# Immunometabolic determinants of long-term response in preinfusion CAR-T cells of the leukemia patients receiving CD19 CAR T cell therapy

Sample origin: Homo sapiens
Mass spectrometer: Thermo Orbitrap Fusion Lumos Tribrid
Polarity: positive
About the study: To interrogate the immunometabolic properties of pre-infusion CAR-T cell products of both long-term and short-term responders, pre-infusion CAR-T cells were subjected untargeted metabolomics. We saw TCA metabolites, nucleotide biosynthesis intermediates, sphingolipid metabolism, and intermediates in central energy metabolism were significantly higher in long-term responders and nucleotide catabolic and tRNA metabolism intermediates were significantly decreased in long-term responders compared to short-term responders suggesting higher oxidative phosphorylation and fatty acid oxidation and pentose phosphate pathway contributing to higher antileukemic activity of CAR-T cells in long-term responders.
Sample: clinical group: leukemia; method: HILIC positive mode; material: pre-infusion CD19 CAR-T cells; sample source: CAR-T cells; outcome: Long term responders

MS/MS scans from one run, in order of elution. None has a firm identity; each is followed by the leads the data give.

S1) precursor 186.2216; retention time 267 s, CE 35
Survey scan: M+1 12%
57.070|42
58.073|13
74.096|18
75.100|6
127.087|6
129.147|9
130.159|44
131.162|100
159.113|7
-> The ion is C12H28N+. Much of the strong signal is not assigned to this ion.

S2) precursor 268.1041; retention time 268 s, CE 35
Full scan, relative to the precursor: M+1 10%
136.062|100 [C5H6N5+]
268.105|6 [precursor]
-> The ion is C10H14N5O4+. This scan alone may not settle the call. (p = 0.96).
Structure candidates for C10H13N5O4 [M+H]+, most likely first: 2-(hydroxymethyl)-5-(2-imino-1H-purin-9-yl)oxolane-3,4-diol, N=c1nc2c(c[nH]1)ncn2C1OC(CO)C(O)C1O (0.11) | Adenosine, Nc1ncnc2c1ncn2C1OC(CO)C(O)C1O (0.07) | 2-(6-aminopurin-9-yl)-5-methoxyoxolane-3,4-diol, COC1OC(n2cnc3c(N)ncnc32)C(O)C1O (0.06) | something else (0.76)

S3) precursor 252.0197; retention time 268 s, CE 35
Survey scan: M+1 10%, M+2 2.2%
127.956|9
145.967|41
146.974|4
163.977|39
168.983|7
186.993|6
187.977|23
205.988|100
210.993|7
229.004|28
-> Reads as inorganic or metal-containing ion. (p = 0.80)

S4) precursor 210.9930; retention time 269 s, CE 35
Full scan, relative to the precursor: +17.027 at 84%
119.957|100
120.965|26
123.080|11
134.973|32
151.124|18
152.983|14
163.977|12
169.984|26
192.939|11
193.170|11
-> Reads as inorganic or metal-containing ion. (p = 0.80)

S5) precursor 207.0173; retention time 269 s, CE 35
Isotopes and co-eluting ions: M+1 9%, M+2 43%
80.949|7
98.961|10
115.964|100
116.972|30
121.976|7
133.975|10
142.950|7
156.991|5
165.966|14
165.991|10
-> Reads as inorganic or metal-containing ion. (p = 0.80)

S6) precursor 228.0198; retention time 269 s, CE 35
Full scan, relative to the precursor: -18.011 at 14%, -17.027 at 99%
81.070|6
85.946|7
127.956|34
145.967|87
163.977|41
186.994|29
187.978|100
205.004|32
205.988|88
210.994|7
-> Reads as inorganic or metal-containing ion. (p = 0.80)

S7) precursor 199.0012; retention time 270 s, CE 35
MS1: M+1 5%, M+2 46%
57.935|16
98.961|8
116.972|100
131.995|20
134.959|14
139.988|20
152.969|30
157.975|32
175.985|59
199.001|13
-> Reads as inorganic or metal-containing ion. (p = 0.80)

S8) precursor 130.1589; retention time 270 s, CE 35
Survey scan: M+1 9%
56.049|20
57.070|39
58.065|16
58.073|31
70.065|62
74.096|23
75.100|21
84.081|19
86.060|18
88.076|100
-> The ion is C8H20N+. Possibly formed in the source. Much of the strong signal is not assigned to this ion.

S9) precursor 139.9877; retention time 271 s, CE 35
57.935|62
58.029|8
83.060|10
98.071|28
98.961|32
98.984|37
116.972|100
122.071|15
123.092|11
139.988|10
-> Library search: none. Formula: undetermined.

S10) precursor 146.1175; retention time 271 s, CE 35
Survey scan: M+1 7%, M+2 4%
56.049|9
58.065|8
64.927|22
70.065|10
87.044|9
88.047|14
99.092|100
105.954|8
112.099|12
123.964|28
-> Ion formula probably C7H16NO2+. Much of the strong signal is not assigned to this ion.

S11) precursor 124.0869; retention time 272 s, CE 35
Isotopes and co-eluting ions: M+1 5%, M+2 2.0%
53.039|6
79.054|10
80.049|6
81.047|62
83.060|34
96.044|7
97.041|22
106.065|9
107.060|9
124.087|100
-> The ion is C6H10N3+.

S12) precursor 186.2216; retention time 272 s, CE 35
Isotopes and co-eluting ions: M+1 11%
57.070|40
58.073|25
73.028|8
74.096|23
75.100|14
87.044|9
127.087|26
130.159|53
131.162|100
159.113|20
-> The ion is C12H28N+. Much of the strong signal is not assigned to this ion.

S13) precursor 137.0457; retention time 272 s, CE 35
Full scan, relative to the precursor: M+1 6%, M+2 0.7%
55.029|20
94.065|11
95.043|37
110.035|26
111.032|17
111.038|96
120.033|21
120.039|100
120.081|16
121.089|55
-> The ion is C5H5N4O+. Much of the strong signal is not assigned to this ion.

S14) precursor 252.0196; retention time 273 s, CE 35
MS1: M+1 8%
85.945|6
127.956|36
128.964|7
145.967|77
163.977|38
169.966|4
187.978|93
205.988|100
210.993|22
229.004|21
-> Reads as inorganic or metal-containing ion. (p = 0.80)

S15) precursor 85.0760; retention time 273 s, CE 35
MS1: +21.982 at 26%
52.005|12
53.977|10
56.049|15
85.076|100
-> The ion is C4H9N2+. Possibly formed in the source.

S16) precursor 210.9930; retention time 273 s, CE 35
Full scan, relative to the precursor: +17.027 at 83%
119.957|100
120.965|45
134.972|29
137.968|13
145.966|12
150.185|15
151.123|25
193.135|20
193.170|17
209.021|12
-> Reads as inorganic or metal-containing ion. (p = 0.80)

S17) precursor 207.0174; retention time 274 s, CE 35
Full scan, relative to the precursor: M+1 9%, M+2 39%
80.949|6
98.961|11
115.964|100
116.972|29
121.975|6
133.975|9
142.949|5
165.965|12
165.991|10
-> Reads as inorganic or metal-containing ion. (p = 0.80)

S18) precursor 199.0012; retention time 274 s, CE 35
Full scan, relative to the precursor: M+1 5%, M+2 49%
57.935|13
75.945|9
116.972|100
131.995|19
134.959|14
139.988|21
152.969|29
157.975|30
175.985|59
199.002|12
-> Reads as inorganic or metal-containing ion. (p = 0.80)

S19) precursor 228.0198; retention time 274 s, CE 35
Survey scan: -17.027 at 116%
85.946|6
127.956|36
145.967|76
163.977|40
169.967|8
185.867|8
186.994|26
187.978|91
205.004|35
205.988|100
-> Reads as inorganic or metal-containing ion. (p = 0.80)

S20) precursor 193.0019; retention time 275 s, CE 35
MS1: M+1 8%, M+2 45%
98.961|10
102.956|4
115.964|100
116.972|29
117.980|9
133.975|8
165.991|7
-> Reads as inorganic or metal-containing ion. (p = 0.80)

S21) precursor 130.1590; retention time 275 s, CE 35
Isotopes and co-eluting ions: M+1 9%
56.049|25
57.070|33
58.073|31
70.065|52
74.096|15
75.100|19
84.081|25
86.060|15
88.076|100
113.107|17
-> The ion is C8H20N+. Possibly formed in the source. Much of the strong signal is not assigned to this ion.

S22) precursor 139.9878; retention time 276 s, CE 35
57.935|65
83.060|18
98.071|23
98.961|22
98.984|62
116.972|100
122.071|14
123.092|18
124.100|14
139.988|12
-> Reads as inorganic or metal-containing ion. This scan alone may not settle the call. (p = 0.78) The spectrum may be mixed.

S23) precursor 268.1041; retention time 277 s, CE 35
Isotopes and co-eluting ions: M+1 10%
136.062|100 [C5H6N5+]
268.105|5 [precursor]
-> The ion is C10H14N5O4+. This scan alone may not settle the call. (p = 0.96).
Structure candidates for C10H13N5O4 [M+H]+, most likely first: 2-(hydroxymethyl)-5-(2-imino-1H-purin-9-yl)oxolane-3,4-diol, N=c1nc2c(c[nH]1)ncn2C1OC(CO)C(O)C1O (0.12) | Adenosine, Nc1ncnc2c1ncn2C1OC(CO)C(O)C1O (0.08) | 2-(6-aminopurin-9-yl)-5-methoxyoxolane-3,4-diol, COC1OC(n2cnc3c(N)ncnc32)C(O)C1O (0.06) | something else (0.74)

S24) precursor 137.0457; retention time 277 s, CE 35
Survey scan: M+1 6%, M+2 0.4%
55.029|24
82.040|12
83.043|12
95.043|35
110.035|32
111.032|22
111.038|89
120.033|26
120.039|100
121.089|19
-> The ion is C5H5N4O+. Much of the strong signal is not assigned to this ion.

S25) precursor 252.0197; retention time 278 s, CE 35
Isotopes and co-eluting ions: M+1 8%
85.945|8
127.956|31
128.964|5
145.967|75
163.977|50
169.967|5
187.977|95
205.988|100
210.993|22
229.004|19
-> Reads as inorganic or metal-containing ion. (p = 0.80)

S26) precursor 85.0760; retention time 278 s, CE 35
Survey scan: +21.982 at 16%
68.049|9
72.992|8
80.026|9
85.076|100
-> The ion is C4H9N2+. Possibly formed in the source.

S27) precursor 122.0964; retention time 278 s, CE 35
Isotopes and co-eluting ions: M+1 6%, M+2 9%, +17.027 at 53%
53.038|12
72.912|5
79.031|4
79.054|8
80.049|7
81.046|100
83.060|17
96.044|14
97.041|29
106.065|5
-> The ion is C8H12N+. This scan alone may not settle the call. Much of the strong signal is not assigned to this ion.

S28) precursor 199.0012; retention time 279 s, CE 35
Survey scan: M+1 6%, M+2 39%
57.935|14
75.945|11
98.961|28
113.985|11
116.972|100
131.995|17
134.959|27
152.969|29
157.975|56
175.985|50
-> Reads as inorganic or metal-containing ion. (p = 0.80)

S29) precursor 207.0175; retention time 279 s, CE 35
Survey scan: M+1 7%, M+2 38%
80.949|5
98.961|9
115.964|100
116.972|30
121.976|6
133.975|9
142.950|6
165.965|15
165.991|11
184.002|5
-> Reads as inorganic or metal-containing ion. (p = 0.80)

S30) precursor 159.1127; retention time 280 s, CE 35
70.065|10 [C4H8N+ loss of C3H7NO2]
88.076|16 [C4H10NO+ loss of C3H5NO]
131.118|100 [C6H15N2O+ loss of CO]
159.113|25 [precursor]
-> [M+H]+ of C7H14N2O2, probably 4-(2-hydroxyethyl)piperazine-1-carbaldehyde, O=CN1CCN(CCO)CC1. Class: Diazinanes. (p = 0.74) The spectrum may be mixed.
Structure candidates for C7H14N2O2 [M+H]+, most likely first: 4-(2-hydroxyethyl)piperazine-1-carbaldehyde, O=CN1CCN(CCO)CC1 (0.74) | 1-(2-hydroxyethyl)-3-methylpiperazin-2-one, CC1NCCN(CCO)C1=O (0.03) | something else (0.23)

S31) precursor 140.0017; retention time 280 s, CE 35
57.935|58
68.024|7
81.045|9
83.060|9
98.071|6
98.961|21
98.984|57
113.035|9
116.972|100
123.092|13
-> Reads as inorganic or metal-containing ion. (p = 0.80) The spectrum may be mixed.

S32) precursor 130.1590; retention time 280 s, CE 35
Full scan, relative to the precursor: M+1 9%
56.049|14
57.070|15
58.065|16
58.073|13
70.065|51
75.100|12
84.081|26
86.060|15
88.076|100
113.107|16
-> The ion is C8H20N+. Possibly formed in the source. Much of the strong signal is not assigned to this ion.

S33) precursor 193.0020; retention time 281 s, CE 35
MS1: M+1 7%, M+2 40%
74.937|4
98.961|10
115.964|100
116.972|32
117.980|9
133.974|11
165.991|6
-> Reads as inorganic or metal-containing ion. (p = 0.80)

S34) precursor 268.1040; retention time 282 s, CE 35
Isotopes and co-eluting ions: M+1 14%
136.062|100 [C5H6N5+]
268.104|6 [precursor]
-> The ion is C10H14N5O4+. This scan alone may not settle the call. (p = 0.96).
Structure candidates for C10H13N5O4 [M+H]+, most likely first: 2-(hydroxymethyl)-5-(2-imino-1H-purin-9-yl)oxolane-3,4-diol, N=c1nc2c(c[nH]1)ncn2C1OC(CO)C(O)C1O (0.12) | Adenosine, Nc1ncnc2c1ncn2C1OC(CO)C(O)C1O (0.08) | 2-(6-aminopurin-9-yl)-5-methoxyoxolane-3,4-diol, COC1OC(n2cnc3c(N)ncnc32)C(O)C1O (0.06) | something else (0.74)
